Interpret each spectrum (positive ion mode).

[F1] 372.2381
60.0812 <14> [C3H10N+] 81.0700 <10> [C6H9+] 85.0284 <16> [C4H5O2+] 85.0649 <11> [C5H9O+] 93.0698 <15> [C7H9+] 105.0699 <8> [C8H9+] 123.1167 <10> [C9H15+] 133.1011 <72> [C10H13+] 143.0941 <10> 151.1117 <18> [C10H15O+] 169.1223 <20> [C10H17O2+] 193.1221 <10> [C12H17O2+] 197.1150 <7> 372.2386 <100> [precursor]
Identity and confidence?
Ion C19H34NO6+, likely [M+H]+ of C19H33NO6; structure open. A better scan would help confirm this. Retention 2.9 min.

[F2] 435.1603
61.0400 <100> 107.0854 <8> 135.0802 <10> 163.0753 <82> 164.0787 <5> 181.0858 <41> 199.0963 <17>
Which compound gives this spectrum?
Formula candidates: C17H27N2O11+ (score 0.79, explains 97%). The first would be C17H26N2O11 as [M+H]+. Assuming C17H27N2O11+: main product ions: 199.0963 C10H15O4+, 181.0858 C10H13O3+, 163.0753 C10H11O2+, 135.0802 C9H11O+, 107.0854 C8H11+. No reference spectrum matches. Retention 2.9 min.

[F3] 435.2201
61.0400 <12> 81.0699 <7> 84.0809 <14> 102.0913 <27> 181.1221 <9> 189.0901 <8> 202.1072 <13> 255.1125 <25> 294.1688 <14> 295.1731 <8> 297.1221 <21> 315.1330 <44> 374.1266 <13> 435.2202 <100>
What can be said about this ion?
Low-mass fragments fit 102.0913 C5H12NO+, 84.0809 C5H10N+, 81.0699 C6H9+. Commonly read as 84.0809 (lysine or pipecolate immonium), though other structures fit. No confident formula. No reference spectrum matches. Retention 2.8 min.

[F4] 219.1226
91.0541 <18> [C7H7+] 93.0699 <13> [C7H9+] 95.0854 <40> [C7H11+] 101.0232 <8> [C4H5O3+] 109.1012 <20> [C8H13+] 119.0854 <81> [C9H11+] 137.0960 <100> [C9H13O+] 147.0804 <15> [C10H11O+] 155.1065 <15> [C9H15O2+] 159.1167 <14> 165.0910 <36> [C10H13O2+] 177.9670 <10> 183.1015 <17> [C10H15O3+] 201.1118 <25> [C10H17O4+]
Identity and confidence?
[M+H]+ of C10H18O5; a weak lead is 4-hydroxydecanedioic acid, O=C(O)CCCCCC(O)CCC(=O)O or something close to it. Retention 2.7 min.
Ranked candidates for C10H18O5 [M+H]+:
  Hydroxysebacic acid, O=C(O)CCCCCCC(O)CC(=O)O, p=0.30
  4-hydroxydecanedioic acid, O=C(O)CCCCCC(O)CCC(=O)O, p=0.05
  5-Hydroxysebacate, O=C(O)CCCCC(O)CCCC(=O)O, p=0.05
  2-Hydroxydecanedioic acid, O=C(O)CCCCCCCC(O)C(=O)O, p=0.03
  something else, p=0.57

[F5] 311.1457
59.0495 <86> [C3H7O+] 100.0756 <9> 103.0752 <17> [C5H11O2+] 117.0909 <10> [C6H13O2+] 131.0702 <92> [C6H11O3+] 132.0735 <11> 219.1589 <4> [C11H23O4+] 225.0431 <9> 243.0530 <5> 265.1639 <16> 266.1678 <6> 269.0327 <18> 287.0429 <8> 311.1453 <100> [precursor]
Which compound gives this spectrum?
Best ion formula, uncertain: C14H24NaO6+. A better scan would help confirm this. Retention 2.9 min.

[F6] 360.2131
70.0654 <16> [C4H8N+] 86.0965 <60> [C5H12N+] 107.0854 <13> [C8H11+] 120.0807 <6> [C8H10N+] 121.1011 <6> [C9H13+] 132.1017 <7> [C6H14NO2+] 149.0961 <10> [C10H13O+] 155.1178 <9> [C8H15N2O+] 167.1067 <12> [C10H15O2+] 201.1232 <100> [C9H17N2O3+] 213.1234 <8> [C10H17N2O3+] 217.1355 <5> 229.1180 <14> [C10H17N2O4+]
What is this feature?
[M+H]+ of C16H29N3O6; a weak lead is Asp-Ile-Ile, CCC(C)C(NC(=O)C(NC(=O)C(N)CC(=O)O)C(C)CC)C(=O)O or something close to it. Retention 2.8 min.

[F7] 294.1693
84.0808 <47> [C5H10N+] 85.0284 <19> [C4H5O2+] 95.0854 <6> [C7H11+] 102.0913 <100> [C5H12NO+] 109.1010 <6> [C8H13+] 114.0661 <6> 119.0854 <12> [C9H11+] 137.0959 <17> [C9H13O+] 149.0596 <15> [C9H9O2+] 165.0909 <7> [C10H13O2+] 193.0858 <9> [C11H13O3+] 201.1121 <6> [C10H17O4+] 257.1376 <7> 294.1693 <59> [precursor]
Identity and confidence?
The ion is C16H24NO4+. Class: Fatty Acyls. A better scan would help confirm this. Retention 2.8 min.

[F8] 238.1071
120.0807 <100> [C8H10N+] 137.0597 <8> [C8H9O2+] 150.0913 <75> [C9H12NO+] 166.0861 <7> [C9H12NO2+] 179.0702 <22> [C10H11O3+] 192.1018 <46> [C11H14NO2+] 196.0966 <10> [C10H14NO3+]
What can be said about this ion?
[M+H]+ of C12H15NO4; a weak lead is N-Acetyl-O-methyltyrosine, COc1ccc(CC(NC(C)=O)C(=O)O)cc1 or something close to it. Class: Carboxylic acids and derivatives. Retention 2.8 min.
Ranked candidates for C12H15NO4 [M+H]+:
  N-Acetyl-O-methyltyrosine, COc1ccc(CC(NC(C)=O)C(=O)O)cc1, p=0.45
  something else, p=0.55

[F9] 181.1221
67.0545 <9> [C5H7+] 79.0543 <15> [C6H7+] 81.0699 <25> [C6H9+] 93.0698 <21> [C7H9+] 105.0334 <100> 106.0367 <26> 107.0854 <16> [C8H11+] 121.1010 <54> [C9H13+] 135.0075 <10> 135.0552 <11> 135.0802 <13> [C9H11O+] 135.1166 <20> [C10H15+] 145.1010 <14> [C11H13+] 163.1116 <15> [C11H15O+]
What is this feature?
The ion is C11H17O2+. Retention 2.7 min.

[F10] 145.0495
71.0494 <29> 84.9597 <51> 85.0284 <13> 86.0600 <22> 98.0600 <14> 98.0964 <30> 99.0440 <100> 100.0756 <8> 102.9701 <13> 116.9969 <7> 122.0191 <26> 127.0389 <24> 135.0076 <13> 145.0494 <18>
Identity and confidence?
The ion is C6H9O4+. Retention 2.8 min.

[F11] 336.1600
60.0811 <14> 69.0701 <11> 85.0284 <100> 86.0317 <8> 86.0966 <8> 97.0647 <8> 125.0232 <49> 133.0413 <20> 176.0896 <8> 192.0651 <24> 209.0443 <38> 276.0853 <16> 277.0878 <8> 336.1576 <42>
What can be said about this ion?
Low-mass fragments fit 125.0232 C6H5O3+, 97.0647 C6H9O+, 86.0966 C5H12N+, 85.0284 C4H5O2+, 69.0701 C5H9+, 60.0811 C3H10N+. Commonly read as 85.0284 (the acylcarnitine marker), though other structures fit. No confident formula. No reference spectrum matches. Retention 2.7 min.

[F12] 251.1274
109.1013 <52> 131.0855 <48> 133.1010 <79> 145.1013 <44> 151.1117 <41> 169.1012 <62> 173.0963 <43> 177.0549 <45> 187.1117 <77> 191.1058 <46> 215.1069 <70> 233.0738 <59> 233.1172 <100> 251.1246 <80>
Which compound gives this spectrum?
Precursor loses H2O to 233.1172, 2 H2O to 215.1069, C2H4O2 to 191.1058, CH2O2 + H2O to 187.1117. Low-mass fragments fit 151.1117 C10H15O+, 145.1013 C11H13+, 133.1010 C10H13+, 131.0855 C10H11+, 109.1013 C8H13+. No confident formula. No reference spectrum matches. Retention 2.7 min.

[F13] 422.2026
61.0400 <44> 81.0700 <23> [C6H9+] 93.0698 <26> [C7H9+] 105.0699 <22> [C8H9+] 107.0854 <33> [C8H11+] 131.0853 <18> [C10H11+] 133.1010 <69> [C10H13+] 147.1167 <68> [C11H15+] 167.1063 <38> [C10H15O2+] 169.1221 <29> [C10H17O2+] 175.1116 <61> [C12H15O+] 193.1223 <100> [C12H17O2+] 211.1331 <40> [C12H19O3+] 247.1302 <46>
Annotation?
Ion C18H32NO10+, likely [M+NH4]+ of C18H28O10; structure open. Retention 2.8 min.

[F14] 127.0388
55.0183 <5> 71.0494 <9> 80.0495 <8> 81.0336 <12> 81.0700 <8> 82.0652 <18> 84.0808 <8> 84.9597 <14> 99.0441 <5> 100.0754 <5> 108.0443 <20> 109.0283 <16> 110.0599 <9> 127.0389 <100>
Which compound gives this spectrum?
Precursor loses H2O to 109.0283, CO to 99.0441, CH2O2 to 81.0336. Low-mass fragments fit 109.0283 C6H5O2+, 99.0441 C5H7O2+, 81.0336 C5H5O+, 71.0494 C4H7O+, 55.0183 C3H3O+. No confident formula. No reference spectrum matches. Retention 2.9 min.

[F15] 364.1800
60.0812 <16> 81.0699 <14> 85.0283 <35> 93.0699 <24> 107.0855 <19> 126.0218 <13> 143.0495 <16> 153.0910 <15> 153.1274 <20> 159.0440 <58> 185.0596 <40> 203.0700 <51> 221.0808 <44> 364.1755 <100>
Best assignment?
Low-mass fragments fit 153.1274 C10H17O+, 107.0855 C8H11+, 93.0699 C7H9+, 85.0283 C4H5O2+, 81.0699 C6H9+, 60.0812 C3H10N+. Commonly read as 85.0283 (the acylcarnitine marker), though other structures fit. No confident formula. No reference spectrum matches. Retention 2.8 min.

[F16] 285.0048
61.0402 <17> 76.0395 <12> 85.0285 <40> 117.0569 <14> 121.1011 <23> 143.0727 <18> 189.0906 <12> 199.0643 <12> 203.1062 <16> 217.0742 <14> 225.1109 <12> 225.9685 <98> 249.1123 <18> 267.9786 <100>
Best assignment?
Precursor loses NH3 to 267.9786. Low-mass fragments fit 85.0285 C4H5O2+, 76.0395 C2H6NO2+. No confident formula. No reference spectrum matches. Retention 2.7 min.

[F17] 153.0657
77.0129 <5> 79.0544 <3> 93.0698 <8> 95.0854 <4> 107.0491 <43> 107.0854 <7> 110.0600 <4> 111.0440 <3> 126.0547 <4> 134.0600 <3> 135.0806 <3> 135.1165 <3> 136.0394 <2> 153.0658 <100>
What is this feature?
Ion C7H9N2O2+, likely [M+H]+ of C7H8N2O2; structure open. Retention 2.8 min.

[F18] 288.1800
74.0602 <100> [C3H8NO+] 81.0699 <15> [C6H9+] 87.0440 <16> [C4H7O2+] 93.0698 <13> [C7H9+] 95.0854 <14> [C7H11+] 100.0756 <18> [C5H10NO+] 115.0388 <17> [C5H7O3+] 119.0854 <16> [C9H11+] 129.0545 <25> [C6H9O3+] 156.1384 <18> [C9H18NO+] 215.1254 <26> 217.1223 <20> [C14H17O2+] 235.1324 <19> [C14H19O3+] 288.1801 <48> [precursor]
What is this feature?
Best ion formula, uncertain: C14H26NO5+. Retention 2.8 min.

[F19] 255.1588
81.0700 <15> [C6H9+] 93.0698 <19> [C7H9+] 107.0855 <15> [C8H11+] 131.0854 <27> [C10H11+] 133.1010 <23> [C10H13+] 135.0803 <22> [C9H11O+] 159.1169 <18> [C12H15+] 173.1324 <51> [C13H17+] 177.0909 <35> [C11H13O2+] 191.0702 <74> 191.1428 <30> [C13H19O+] 201.1271 <24> [C14H17O+] 219.1380 <100> [C14H19O2+] 237.1483 <43> [C14H21O3+]
What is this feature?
Ion C14H23O4+, likely [M+H]+ of C14H22O4; structure open. Retention 2.8 min.

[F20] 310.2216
59.0495 <74> [C3H7O+] 103.0752 <15> [C5H11O2+] 114.0661 <6> 117.0909 <14> [C6H13O2+] 131.0702 <100> [C6H11O3+] 132.0735 <4> 175.1327 <6> [C9H19O3+] 219.1583 <4> [C11H23O4+] 265.1645 <23> [C12H25O6+]
Which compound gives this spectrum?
Ion C14H32NO6+, likely [M+NH4]+ of C14H28O6; structure open. Retention 2.8 min.

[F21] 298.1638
60.0812 <17> [C3H10N+] 85.0284 <100> [C4H5O2+] 109.0647 <15> [C7H9O+] 144.1019 <5> [C7H14NO2+] 155.0701 <12> [C8H11O3+] 175.0864 <5> 239.0909 <7> [C12H15O5+] 298.1642 <46> [precursor]
What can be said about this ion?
Best ion formula, uncertain: C15H24NO5+. This ion alone may not settle the call. Retention 2.8 min.

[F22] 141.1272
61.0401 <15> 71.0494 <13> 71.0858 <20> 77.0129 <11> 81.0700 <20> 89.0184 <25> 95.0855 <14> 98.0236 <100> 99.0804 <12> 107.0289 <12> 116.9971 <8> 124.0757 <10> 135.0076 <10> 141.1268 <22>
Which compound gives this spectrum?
Ion C9H17O+, likely [M+H]+ of C9H16O; structure open. Much of the strong signal is not assigned to this ion. Retention 2.9 min.

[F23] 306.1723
61.0110 <16> [C2H5S+] 69.0702 <26> [C5H9+] 71.0858 <14> [C5H11+] 85.0285 <76> [C4H5O2+] 99.0804 <22> [C6H11O+] 115.0754 <16> [C6H11O2+] 120.0113 <16> [C3H6NO2S+] 122.0270 <19> [C3H8NO2S+] 130.0863 <14> [C6H12NO2+] 145.0681 <100> [C7H13OS+] 167.1067 <37> [C10H15O2+] 191.1064 <16> [C12H15O2+] 247.0994 <21> [C11H19O4S+] 306.1724 <72> [precursor]
What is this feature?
Ion C14H28NO4S+, likely [M+H]+ of C14H27NO4S; structure open. Retention 2.8 min.
Ranked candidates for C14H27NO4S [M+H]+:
  CSCCCCCC(=O)OC(CC(=O)[O-])C[N+](C)(C)C (in silico), p=0.21
  something else, p=0.79

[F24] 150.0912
61.0400 <19> 81.0700 <15> [C6H9+] 86.0601 <57> [C4H8NO+] 89.0184 <24> 91.0541 <28> [C7H7+] 93.0699 <28> [C7H9+] 98.0236 <78> 105.0333 <17> [C7H5O+] 105.0698 <32> [C8H9+] 107.0854 <22> [C8H11+] 118.0650 <58> [C8H8N+] 121.0647 <51> [C8H9O+] 123.0804 <35> [C8H11O+] 150.0911 <100> [precursor]
Annotation?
Best ion formula, uncertain: C9H12NO+. May be an in-source fragment. Retention 2.8 min.

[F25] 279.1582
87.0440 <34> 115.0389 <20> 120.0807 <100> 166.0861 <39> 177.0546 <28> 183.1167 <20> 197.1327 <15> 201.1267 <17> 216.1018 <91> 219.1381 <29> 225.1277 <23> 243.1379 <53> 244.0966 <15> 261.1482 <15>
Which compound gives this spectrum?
Precursor loses H2O to 261.1482, 2 H2O to 243.1379, 3 H2O to 225.1277, C2H4O2 to 219.1381. Low-mass fragments fit 120.0807 C8H10N+, 115.0389 C5H7O3+, 87.0440 C4H7O2+. Commonly read as 120.0807 (phenylalanine immonium), though other structures fit. No confident formula. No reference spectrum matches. Retention 2.9 min.

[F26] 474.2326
81.0699 <17> [C6H9+] 84.0808 <12> [C5H10N+] 99.0440 <23> [C5H7O2+] 102.0912 <13> [C5H12NO+] 103.0389 <7> [C4H7O3+] 115.0389 <9> [C5H7O3+] 123.1167 <45> [C9H15+] 159.0652 <13> [C7H11O4+] 203.0547 <27> [C8H11O6+] 216.1230 <49> [C10H18NO4+] 260.1124 <100> [C11H18NO6+] 261.1156 <5> 286.1282 <5> [C13H20NO6+] 474.2329 <32> [precursor]
What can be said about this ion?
Best ion formula, uncertain: C22H36NO10+. Retention 2.8 min.

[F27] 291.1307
81.0700 <8> [C6H9+] 102.0913 <10> [C5H12NO+] 107.0855 <7> [C8H11+] 123.1167 <9> [C9H15+] 130.0650 <8> [C9H8N+] 151.0478 <13> [C5H8N2NaO2+] 152.0317 <14> [C5H7NNaO3+] 159.0916 <7> [C10H11N2+] 169.0583 <15> [C5H10N2NaO3+] 202.1071 <9> [C9H16NO4+] 227.0820 <6> 245.0921 <7> 274.1045 <15> [C13H17NNaO4+] 291.1310 <100> [precursor]
Best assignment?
Ion C13H20N2NaO4+, likely [M+Na]+ of C13H20N2O4; structure open. Retention 2.8 min.

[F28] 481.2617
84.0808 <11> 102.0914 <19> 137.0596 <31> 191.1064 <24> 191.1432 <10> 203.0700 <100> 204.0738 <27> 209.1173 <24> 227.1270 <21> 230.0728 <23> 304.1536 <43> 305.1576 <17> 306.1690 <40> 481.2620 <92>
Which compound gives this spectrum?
Low-mass fragments fit 102.0914 C5H12NO+, 84.0808 C5H10N+. No confident formula. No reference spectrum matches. Retention 2.8 min.

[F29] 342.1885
60.0812 <25> [C3H10N+] 79.0543 <10> [C6H7+] 85.0284 <100> [C4H5O2+] 86.0963 <9> [C5H12N+] 91.0540 <17> [C7H7+] 93.0698 <29> [C7H9+] 107.0855 <17> [C8H11+] 117.0696 <35> [C9H9+] 121.1009 <12> [C9H13+] 135.0804 <41> [C9H11O+] 144.1018 <8> [C7H14NO2+] 163.0753 <34> [C10H11O2+] 181.0851 <10> [C10H13O3+] 342.1913 <94> [precursor]
Which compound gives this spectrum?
Ion C17H28NO6+, likely [M+H]+ of C17H27NO6; structure open. Retention 2.7 min.

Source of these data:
Species: Homo sapiens
MS platform: Q Exactive
Preparation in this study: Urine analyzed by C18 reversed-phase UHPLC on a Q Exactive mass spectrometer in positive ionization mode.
Method: C18 RP-UHPLC positive mode, Q Exactive
Clinical group: healthy
Material: urine
Data set: SEED Grants - - Urine
Repository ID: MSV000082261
